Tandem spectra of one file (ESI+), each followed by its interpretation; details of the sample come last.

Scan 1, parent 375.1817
strong (>30%): 375.1801 [precursor] 343.1541 [C20H23O5+] 315.1585 [C19H23O4+]
medium (5-30%): 283.1331 [C18H19O3+] 255.1380 [C17H19O2+] 297.1490 [C19H21O3+] 241.1224 [C16H17O2+] 301.1432 [C18H21O4+] 315.1220 [C18H19O5+] 269.1537 [C18H21O2+]
Call: C21H27O6+; most likely C21H26O6 as [M+H]+. No structure assigned. (p = 0.85). Retention time: 8.9 min.

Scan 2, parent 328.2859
strong (>30%): 186.1490 [C10H20NO2+]
medium (5-30%): 142.1591 [C9H20N+] 154.1227 [C9H16NO+] 187.1526 328.2845 [precursor] 247.1329 279.1590 109.1015 [C8H13+]
weak (<5%): 269.1172 267.1381
Call: Best ion formula, uncertain: C19H38NO3+. (p = 0.88). Retention time: 8.9 min.

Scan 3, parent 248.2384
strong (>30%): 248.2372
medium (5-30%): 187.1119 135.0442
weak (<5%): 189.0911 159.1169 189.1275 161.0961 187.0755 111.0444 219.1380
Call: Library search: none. No confident formula. Retention time: 8.9 min.

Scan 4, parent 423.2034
strong (>30%): 423.2000 [precursor] 391.1750 [C21H27O7+] 331.1524 121.1014 [C9H13+] 271.1329 [C17H19O3+] 345.1696 [C20H25O5+] 285.1483 [C18H21O3+] 313.1432 [C19H21O4+] 421.3098 133.1014 [C10H13+]
Call: Best ion formula, uncertain: C22H31O8+. (p = 0.81). Retention time: 9.0 min.

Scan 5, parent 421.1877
strong (>30%): 421.1838 [precursor] 136.0619 288.2897 419.2860 137.0460 419.2045 271.1332 [C17H19O3+]
medium (5-30%): 389.1584 [C21H25O7+] 345.1688 [C20H25O5+] 329.1371 [C19H21O5+]
Call: Best ion formula, uncertain: C22H29O8+. (p = 0.56). Retention time: 9.0 min.

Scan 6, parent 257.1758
strong (>30%): 226.1802 207.1381 [C13H19O2+] 161.1326 [C12H17+]
medium (5-30%): 225.1486 [C13H21O3+] 163.1481 [C12H19+] 180.1748 243.1591 [C13H23O4+] 208.1696 179.1431 [C12H19O+] 208.1414
Call: Best ion formula, uncertain: C14H25O4+. (p = 0.82). Retention time: 9.0 min.

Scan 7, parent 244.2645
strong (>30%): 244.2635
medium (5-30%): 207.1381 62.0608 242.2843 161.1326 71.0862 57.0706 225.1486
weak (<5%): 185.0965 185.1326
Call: Ion formula C15H34NO+; adduct and structure open. Retention time: 9.0 min.

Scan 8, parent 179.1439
strong (>30%): 179.1431 [precursor] 177.1275
medium (5-30%): 121.1014 [C9H13+] 161.1325 [C12H17+] 119.0858 [C9H11+] 137.0962 [C9H13O+] 95.0860 [C7H11+] 133.1013 [C10H13+] 93.0704 [C7H9+] 177.0912
Call: Ion formula C12H19O+; adduct and structure open. (p = 1.00). Retention time: 9.0 min.

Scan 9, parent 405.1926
strong (>30%): 405.1894 [precursor]
medium (5-30%): 373.1642 [C21H25O6+] 313.1433 [C19H21O4+] 345.1680 285.1480 [C18H21O3+] 107.0860 [C8H11+] 327.1598 [C20H23O4+] 403.1745 253.1224 [C17H17O2+] 403.2082
Call: C22H29O7+; most likely C22H28O7 as [M+H]+. No structure assigned. (p = 0.83). Retention time: 9.0 min.
Structure candidates for C22H28O7 [M+H]+, most likely first: 30% COC(=O)C1CC(OC)C(=O)C2C1(C)CCC1C(=O)OC(c3ccoc3)CC12C | 11% COC(=O)C1C2C3(C=CC(OC)C2(C)C(=O)O3)C2CCC3(OC)CC12CC31CO1 | 59% other

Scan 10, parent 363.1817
strong (>30%): 128.1436 363.1796 [precursor]
medium (5-30%): 331.1536 [C19H23O5+] 303.1585 [C18H23O4+] 361.2006 243.1382 [C16H19O2+] 100.1126 214.1803 285.1486 [C18H21O3+] 229.1225 [C15H17O2+]
Call: C20H27O6+; most likely C20H26O6 as [M+H]+. No structure assigned. (p = 0.85). Retention time: 9.1 min.

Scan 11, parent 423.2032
strong (>30%): 423.2028 [precursor] 373.1646 [C21H25O6+] 313.1431 [C19H21O4+] 331.1530 [C19H23O5+] 285.1480 [C18H21O3+] 391.1751 [C21H27O7+] 375.1798 [C21H27O6+] 403.2711 95.0860 [C7H11+] 271.1331 [C17H19O3+]
Call: Best ion formula, uncertain: C22H31O8+. (p = 0.81). Retention time: 9.1 min.

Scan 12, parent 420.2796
strong (>30%): 402.2674 [C21H40NO4S+] 134.0272 [C4H8NO2S+]
medium (5-30%): 271.2268 [C16H31O3+] 217.1953 [C16H25+] 403.2723 235.2057 [C16H27O+] 95.0860 [C7H11+] 81.0705 [C6H9+] 137.0459 136.0430 [C4H10NO2S+]
Call: C21H42NO5S+; most likely C21H41NO5S as [M+H]+. No structure assigned. (p = 0.85). Retention time: 9.1 min.

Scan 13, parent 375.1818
strong (>30%): 375.1805 [precursor] 315.1585 [C19H23O4+] 343.1535 [C20H23O5+] 297.1491 [C19H21O3+] 255.1381 [C17H19O2+]
medium (5-30%): 283.1335 [C18H19O3+] 241.1225 [C16H17O2+] 302.1860 299.1646 [C19H23O3+] 301.1434 [C18H21O4+]
Call: C21H27O6+; most likely C21H26O6 as [M+H]+. No structure assigned. (p = 0.84). Retention time: 9.1 min.

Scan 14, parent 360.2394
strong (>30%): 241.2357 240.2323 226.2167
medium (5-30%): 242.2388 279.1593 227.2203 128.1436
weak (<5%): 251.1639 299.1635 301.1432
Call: Ion formula C18H34NO6+; adduct and structure open. Retention time: 9.1 min.

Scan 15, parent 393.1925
strong (>30%): 376.2596 393.1888 [precursor] 361.1638 [C20H25O6+] 301.1432 [C18H21O4+] 315.1593 [C19H23O4+]
medium (5-30%): 333.1679 273.1487 [C17H21O3+] 343.1542 [C20H23O5+] 375.1791 [C21H27O6+] 255.1380 [C17H19O2+]
Call: Best ion formula, uncertain: C21H29O7+. (p = 0.86). Retention time: 9.1 min.

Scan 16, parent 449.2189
strong (>30%): 449.2156 [precursor] 288.2899 447.1996
medium (5-30%): 417.1908 [C23H29O7+] 81.0706 [C6H9+] 109.0654 [C7H9O+] 85.0290 [C4H5O2+] 95.0860 [C7H11+] 107.0860 [C8H11+] 133.1014 [C10H13+]
Call: Best ion formula, uncertain: C24H33O8+. (p = 0.55). Retention time: 9.1 min.

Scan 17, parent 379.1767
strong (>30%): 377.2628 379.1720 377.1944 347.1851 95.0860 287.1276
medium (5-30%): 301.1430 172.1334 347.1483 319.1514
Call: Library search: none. No confident formula. By mass alone: 95.0860 C7H11+. Retention time: 9.1 min.

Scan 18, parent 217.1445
strong (>30%): 125.0963 [C8H13O+] 203.1279 [C10H19O4+] 97.1017 [C7H13+]
medium (5-30%): 107.0859 [C8H11+] 157.1013 135.0805 [C9H11O+] 153.0911 [C9H13O2+] 215.1433 215.1068 83.0861 [C6H11+]
Call: [M+H]+ of C11H20O4; a weak lead is 10-Methoxy-10-oxodecanoic acid, COC(=O)CCCCCCCCC(=O)O or something close to it. (p = 0.54). Retention time: 9.1 min.
Structure candidates for C11H20O4 [M+H]+, most likely first: 16% Dimethyl azelate, COC(=O)CCCCCCCC(=O)OC | 7% azelaic acid monoethyl ester, CCOC(=O)CCCCCCCC(=O)O | 6% 10-Methoxy-10-oxodecanoic acid, COC(=O)CCCCCCCCC(=O)O | 71% other

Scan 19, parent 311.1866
strong (>30%): 237.1123 [C13H17O4+] 209.1174 [C12H17O3+]
medium (5-30%): 255.1230 [C13H19O5+] 311.1845 [precursor] 293.1746 [C17H25O4+] 238.1156 210.1207 57.0707 [C4H9+] 253.1222 251.1422
Call: C17H27O5+; most likely C17H26O5 as [M+H]+. No structure assigned. (p = 0.73). Retention time: 9.1 min.

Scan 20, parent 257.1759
strong (>30%): 207.1382 [C13H19O2+] 243.1593 [C13H23O4+] 161.1326 [C12H17+] 197.1327 199.1120 197.0963 171.1170 [C13H15+]
medium (5-30%): 179.1432 [C12H19O+] 189.1275 [C13H17O+] 157.1014 [C12H13+]
Call: C14H25O4+; most likely C14H24O4 as [M+H]+. No structure assigned. (p = 0.85). Retention time: 9.1 min.

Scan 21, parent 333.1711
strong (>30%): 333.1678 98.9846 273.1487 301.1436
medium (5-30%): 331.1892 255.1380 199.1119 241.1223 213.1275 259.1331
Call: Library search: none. No confident formula. Losses from the precursor: CH4O to 301.1436, C2H4O2 to 273.1487. Retention time: 9.1 min.

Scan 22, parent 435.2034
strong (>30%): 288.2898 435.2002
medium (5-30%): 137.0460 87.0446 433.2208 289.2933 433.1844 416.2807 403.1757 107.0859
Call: C23H31O8+; most likely C23H30O8 as [M+H]+. No structure assigned. Retention time: 9.1 min.

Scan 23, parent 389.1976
strong (>30%): 389.1956 [precursor] 329.1741 [C20H25O4+]
medium (5-30%): 357.1696 [C21H25O5+] 329.1382 [C19H21O5+] 297.1492 [C19H21O3+] 311.1650 [C20H23O3+] 95.0860 [C7H11+] 297.1126 269.1537 [C18H21O2+] 81.0705 [C6H9+]
Call: C22H29O6+; most likely C22H28O6 as [M+H]+. No structure assigned. (p = 0.77). Retention time: 9.1 min.

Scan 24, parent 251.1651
strong (>30%): 98.9847 251.1638 [precursor]
medium (5-30%): 111.0444 [C6H7O2+] 191.1432 [C13H19O+] 191.1068 [C12H15O2+] 219.1381 [C14H19O2+] 121.1014 [C9H13+] 95.0860 [C7H11+] 135.0806 [C9H11O+] 107.0859 [C8H11+]
Call: C15H23O3+; most likely C15H22O3 as [M+H]+. No structure assigned. (p = 0.89). Retention time: 9.1 min.

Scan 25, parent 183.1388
strong (>30%): 95.0860 [C7H11+] 81.0705 [C6H9+] 113.9640 137.1326 [C10H17+] 107.0859 [C8H11+]
medium (5-30%): 83.0861 [C6H11+] 147.1169 [C11H15+] 97.1017 [C7H13+] 71.0498 [C4H7O+] 55.0550 [C4H7+]
Call: C11H19O2+; most likely C11H18O2 as [M+H]+. No structure assigned. (p = 0.84). Retention time: 9.2 min.

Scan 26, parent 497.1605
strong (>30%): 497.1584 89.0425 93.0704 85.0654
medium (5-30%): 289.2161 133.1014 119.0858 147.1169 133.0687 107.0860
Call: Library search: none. Ranked ion formulas (unconfirmed): C22H29N2O9S+, score 0.10. By mass alone: 147.1169 C11H15+, 133.1014 C10H13+, 119.0858 C9H11+, 107.0860 C8H11+, 93.0704 C7H9+, 85.0654 C5H9O+. Retention time: 9.2 min.

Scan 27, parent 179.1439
strong (>30%): 179.1432 [precursor]
medium (5-30%): 119.0858 [C9H11+] 177.1276 133.1013 [C10H13+] 161.1326 [C12H17+] 121.1015 [C9H13+] 95.0861 [C7H11+] 177.0912 107.0860 [C8H11+] 135.1170 [C10H15+]
Call: Ion formula C12H19O+; adduct and structure open. This scan alone may not settle the call. (p = 0.98). Retention time: 9.2 min.

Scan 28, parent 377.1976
strong (>30%): 377.1956 [precursor] 345.1695 [C20H25O5+] 317.1734 375.1786 299.1644 [C19H23O3+] 257.1171 [C16H17O3+] 285.1492 [C18H21O3+] 257.1537 [C17H21O2+] 107.0859 [C8H11+] 327.1600 [C20H23O4+]
Call: C21H29O6+; most likely C21H28O6 as [M+H]+. No structure assigned. (p = 0.84). Retention time: 9.2 min.

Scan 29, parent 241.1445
strong (>30%): 153.1275 [C10H17O+] 241.1434 [precursor] 239.1643
medium (5-30%): 223.1330 [C13H19O3+] 205.1225 [C13H17O2+] 207.1381 177.1275 [C12H17O+] 135.1170 [C10H15+] 221.1537 109.0652 [C7H9O+]
Call: C13H21O4+; most likely C13H20O4 as [M+H]+. No structure assigned. (p = 0.86). Retention time: 9.2 min.

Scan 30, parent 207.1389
strong (>30%): 207.1380 [precursor] 205.1225 179.1432 [C12H19O+] 161.1325 [C12H17+] 147.1169 [C11H15+] 119.0858 [C9H11+]
medium (5-30%): 145.1013 [C11H13+] 133.1013 [C10H13+] 177.1275 [C12H17O+] 189.1275 [C13H17O+]
Call: Ion formula C13H19O2+; adduct and structure open. (p = 1.00). Retention time: 9.2 min.

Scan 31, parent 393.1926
strong (>30%): 393.1898 [precursor] 361.1638 [C20H25O6+] 301.1429 [C18H21O4+] 121.1015 [C9H13+] 333.1670 107.0860 [C8H11+] 241.1224 [C16H17O2+] 315.1587 [C19H23O4+] 95.0860 [C7H11+] 81.0705 [C6H9+]
Call: Best ion formula, uncertain: C21H29O7+. This scan alone may not settle the call. (p = 0.63). Retention time: 9.2 min.

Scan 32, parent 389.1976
strong (>30%): 389.1956 [precursor] 357.1696 [C21H25O5+] 329.1741 [C20H25O4+]
medium (5-30%): 95.0861 [C7H11+] 107.0861 [C8H11+] 297.1489 [C19H21O3+] 81.0706 [C6H9+] 315.1586 [C19H23O4+] 329.1376 [C19H21O5+] 269.1536 [C18H21O2+]
Call: [M+H]+ of C22H28O6, probably Quassin, COC1=CC(C)C2CC3OC(=O)CC4C(C)=C(OC)C(=O)C(C2(C)C1=O)C34C. (p = 0.77). Retention time: 9.2 min.
Structure candidates for C22H28O6 [M+H]+, most likely first: 77% Quassin, COC1=CC(C)C2CC3OC(=O)CC4C(C)=C(OC)C(=O)C(C2(C)C1=O)C34C | 10% COC(=O)C1=CCCC2C3(C)CC(c4ccoc4)OC(=O)C3CC(OC)C12C | 3% C=C1CC23CC1(OC)CCC2C12C=CC(OC)C(C)(C(=O)O1)C2C3C(=O)OC | 10% other

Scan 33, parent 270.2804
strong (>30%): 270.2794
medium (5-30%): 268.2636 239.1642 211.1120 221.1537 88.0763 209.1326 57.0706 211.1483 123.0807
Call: Best ion formula, uncertain: C17H36NO+. Retention time: 9.2 min.

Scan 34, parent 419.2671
strong (>30%): 137.0459 [C5H5N4O+] 419.2671 [precursor]
medium (5-30%): 288.2900 388.2517 387.1812 95.0861 [C7H11+] 81.0705 [C6H9+] 85.1018 [C6H13+] 121.1015 [C9H13+] 109.1016 [C8H13+]
Call: C22H35N4O4+; most likely C22H34N4O4 as [M+H]+. No structure assigned. This scan alone may not settle the call. (p = 0.74). Retention time: 9.2 min.

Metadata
Listed for the study as a whole: Synechococcus, environmental samples
Mass spectrometer: Q Exactive HF-X
Preparation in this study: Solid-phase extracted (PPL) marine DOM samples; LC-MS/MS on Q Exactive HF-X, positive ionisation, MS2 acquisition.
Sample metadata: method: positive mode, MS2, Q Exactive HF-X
Dataset: DOM Interlab-LCMS 2021 - lab 18
